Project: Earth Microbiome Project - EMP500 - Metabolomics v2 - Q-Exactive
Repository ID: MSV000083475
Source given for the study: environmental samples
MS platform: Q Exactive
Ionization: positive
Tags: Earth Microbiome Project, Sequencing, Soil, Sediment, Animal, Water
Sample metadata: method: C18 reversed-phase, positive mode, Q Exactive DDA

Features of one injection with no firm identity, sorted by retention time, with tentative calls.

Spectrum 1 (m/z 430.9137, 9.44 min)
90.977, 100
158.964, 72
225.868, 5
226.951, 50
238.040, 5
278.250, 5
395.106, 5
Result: Probably not a sample metabolite as such: salt cluster ion, C6H6O12Na7+. Estimated probability 0.84.

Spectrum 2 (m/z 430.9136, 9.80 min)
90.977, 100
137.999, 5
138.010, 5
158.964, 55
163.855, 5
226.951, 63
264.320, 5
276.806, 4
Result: Probably not a sample metabolite as such: salt cluster ion, C6H6O12Na7+. Estimated probability 0.84.

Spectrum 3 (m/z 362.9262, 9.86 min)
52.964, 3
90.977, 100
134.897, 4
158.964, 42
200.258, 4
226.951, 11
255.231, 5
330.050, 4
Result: Probably not a sample metabolite as such: salt cluster ion, C5H5O10Na6+. Estimated probability 0.94.

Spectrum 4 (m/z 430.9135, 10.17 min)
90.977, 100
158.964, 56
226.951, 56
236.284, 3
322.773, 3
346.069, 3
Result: Probably not a sample metabolite as such: salt cluster ion, C6H6O12Na7+. Estimated probability 0.84.

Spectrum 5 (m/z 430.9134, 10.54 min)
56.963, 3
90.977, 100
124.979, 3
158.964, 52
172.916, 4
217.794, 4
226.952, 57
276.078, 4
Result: Probably not a sample metabolite as such: salt cluster ion, C6H6O12Na7+. Estimated probability 0.84.

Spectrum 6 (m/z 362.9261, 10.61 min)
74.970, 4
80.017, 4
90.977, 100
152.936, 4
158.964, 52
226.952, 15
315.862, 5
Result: Probably not a sample metabolite as such: salt cluster ion, C5H5O10Na6+. Estimated probability 0.94.

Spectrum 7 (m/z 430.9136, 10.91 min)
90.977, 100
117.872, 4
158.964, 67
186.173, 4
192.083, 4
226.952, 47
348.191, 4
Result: Probably not a sample metabolite as such: salt cluster ion, C6H6O12Na7+. Estimated probability 0.84.

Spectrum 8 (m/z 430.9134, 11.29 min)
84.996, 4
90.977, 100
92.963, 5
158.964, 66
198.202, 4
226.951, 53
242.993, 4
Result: Probably not a sample metabolite as such: salt cluster ion, C6H6O12Na7+. Estimated probability 0.84.

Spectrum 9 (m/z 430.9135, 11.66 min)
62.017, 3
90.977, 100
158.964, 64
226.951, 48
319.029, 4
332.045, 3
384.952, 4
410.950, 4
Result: Probably not a sample metabolite as such: salt cluster ion, C6H6O12Na7+. Estimated probability 0.84.

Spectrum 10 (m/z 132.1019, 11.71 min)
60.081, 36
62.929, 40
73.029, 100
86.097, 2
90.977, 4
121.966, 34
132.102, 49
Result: C6H14NO2+; most likely C6H14NO2 as [M]+. No structure assigned. Likely class: Organonitrogen compounds. Estimated probability 0.80.
Candidates, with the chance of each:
- 0.44 2-formyloxyethyl(trimethyl)azanium, C[N+](C)(C)CCOC=O as [M]+
- 0.11 Beta-alanine betaine, C[N+](C)(C)CCC(=O)[O-] as [M+H]+
- 0.45 something else
Peaks:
- 60.081 = C3H10N+ loss of C3H4O2
- 73.029 = C3H5O2+ loss of C3H9N
- 132.102 = precursor

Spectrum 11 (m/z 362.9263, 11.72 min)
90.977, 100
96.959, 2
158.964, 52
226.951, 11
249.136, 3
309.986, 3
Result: Probably not a sample metabolite as such: salt cluster ion, C5H5O10Na6+. Estimated probability 0.94.

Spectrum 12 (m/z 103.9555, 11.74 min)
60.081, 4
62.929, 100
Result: Likely inorganic or metal-containing ion. This scan alone may not settle the call. Estimated probability 0.78.

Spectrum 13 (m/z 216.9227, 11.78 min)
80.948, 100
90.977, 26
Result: Probably not a sample metabolite as such: salt cluster ion, C2H2O4ClNa4+. Estimated probability 0.97.

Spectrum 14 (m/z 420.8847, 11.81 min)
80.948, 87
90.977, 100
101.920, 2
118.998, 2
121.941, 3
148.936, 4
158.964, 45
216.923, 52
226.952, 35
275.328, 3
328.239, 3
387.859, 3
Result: Likely inorganic or metal-containing ion. Estimated probability 0.80.

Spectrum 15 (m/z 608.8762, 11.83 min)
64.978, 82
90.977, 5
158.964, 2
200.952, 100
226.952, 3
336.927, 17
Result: Likely inorganic or metal-containing ion. Estimated probability 0.80.

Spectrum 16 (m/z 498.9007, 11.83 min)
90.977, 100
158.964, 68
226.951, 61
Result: Probably not a sample metabolite as such: salt cluster ion, C7H3O10F6Na6+. Estimated probability 0.96.

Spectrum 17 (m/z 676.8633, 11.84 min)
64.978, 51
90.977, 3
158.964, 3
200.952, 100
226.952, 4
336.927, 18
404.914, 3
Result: Likely inorganic or metal-containing ion. Estimated probability 0.80.

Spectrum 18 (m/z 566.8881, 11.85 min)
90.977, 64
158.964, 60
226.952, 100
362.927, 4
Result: Likely inorganic or metal-containing ion. Estimated probability 0.80.

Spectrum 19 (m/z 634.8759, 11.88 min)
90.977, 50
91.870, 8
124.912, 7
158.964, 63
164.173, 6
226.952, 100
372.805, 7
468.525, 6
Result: Likely inorganic or metal-containing ion. Estimated probability 0.80.

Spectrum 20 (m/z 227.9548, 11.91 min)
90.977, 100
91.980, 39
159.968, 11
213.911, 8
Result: Likely inorganic or metal-containing ion. Estimated probability 0.80.

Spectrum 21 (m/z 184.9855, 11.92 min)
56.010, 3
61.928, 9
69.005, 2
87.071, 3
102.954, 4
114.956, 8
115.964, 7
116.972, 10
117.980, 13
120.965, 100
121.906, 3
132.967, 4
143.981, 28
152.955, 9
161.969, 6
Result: Likely inorganic or metal-containing ion. Estimated probability 0.80.

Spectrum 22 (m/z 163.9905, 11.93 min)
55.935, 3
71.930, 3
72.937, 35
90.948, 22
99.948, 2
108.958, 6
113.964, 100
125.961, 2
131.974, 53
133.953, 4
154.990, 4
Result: Likely inorganic or metal-containing ion. Estimated probability 0.80.
